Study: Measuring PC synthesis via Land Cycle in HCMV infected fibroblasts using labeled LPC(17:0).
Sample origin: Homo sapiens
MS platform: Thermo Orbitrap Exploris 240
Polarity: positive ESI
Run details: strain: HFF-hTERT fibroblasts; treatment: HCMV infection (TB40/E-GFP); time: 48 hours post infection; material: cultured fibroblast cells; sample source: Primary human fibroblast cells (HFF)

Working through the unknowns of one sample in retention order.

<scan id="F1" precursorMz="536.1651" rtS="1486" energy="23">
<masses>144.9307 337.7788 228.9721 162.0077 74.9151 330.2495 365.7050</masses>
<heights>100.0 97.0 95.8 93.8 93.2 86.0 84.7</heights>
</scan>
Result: Likely siloxane background ion. This scan alone may not settle the call. Estimated probability 0.93.

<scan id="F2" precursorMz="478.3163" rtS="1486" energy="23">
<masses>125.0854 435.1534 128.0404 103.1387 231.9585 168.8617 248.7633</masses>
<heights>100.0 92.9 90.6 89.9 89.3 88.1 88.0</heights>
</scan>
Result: Ion formula probably C27H44NO6+. This scan alone may not settle the call. Much of the strong signal is not assigned to this ion.

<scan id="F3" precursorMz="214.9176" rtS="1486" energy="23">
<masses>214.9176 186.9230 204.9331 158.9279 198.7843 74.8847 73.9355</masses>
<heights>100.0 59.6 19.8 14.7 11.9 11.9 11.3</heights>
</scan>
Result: Likely inorganic or metal-containing ion. Estimated probability 0.80.

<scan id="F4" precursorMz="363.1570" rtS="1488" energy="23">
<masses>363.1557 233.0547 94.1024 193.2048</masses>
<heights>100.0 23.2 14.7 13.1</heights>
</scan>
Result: Ion formula probably C21H24NaO4+. This ion alone may not settle the call. The spectrum may be mixed.

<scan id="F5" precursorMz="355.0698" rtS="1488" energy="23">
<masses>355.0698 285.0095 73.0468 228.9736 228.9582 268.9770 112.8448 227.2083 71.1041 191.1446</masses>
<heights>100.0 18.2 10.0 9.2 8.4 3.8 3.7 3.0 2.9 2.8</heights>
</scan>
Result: Likely siloxane background ion. Estimated probability 0.95.

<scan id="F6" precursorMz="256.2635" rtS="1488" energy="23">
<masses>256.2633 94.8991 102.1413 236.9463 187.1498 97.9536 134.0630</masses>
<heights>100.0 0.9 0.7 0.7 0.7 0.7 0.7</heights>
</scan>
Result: Ion formula probably C16H34NO+. This ion alone may not settle the call.

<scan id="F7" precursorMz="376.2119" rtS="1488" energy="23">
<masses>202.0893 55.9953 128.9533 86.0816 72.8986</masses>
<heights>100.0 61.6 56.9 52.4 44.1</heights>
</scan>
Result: Ion formula probably C21H30NO5+. This scan alone may not settle the call. Much of the strong signal is not assigned to this ion.

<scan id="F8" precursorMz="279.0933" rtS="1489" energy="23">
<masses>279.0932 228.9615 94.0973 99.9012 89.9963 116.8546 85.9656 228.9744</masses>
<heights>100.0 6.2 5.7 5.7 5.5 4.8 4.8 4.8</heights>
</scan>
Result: Ion formula probably C18H16OP+. This scan alone may not settle the call.
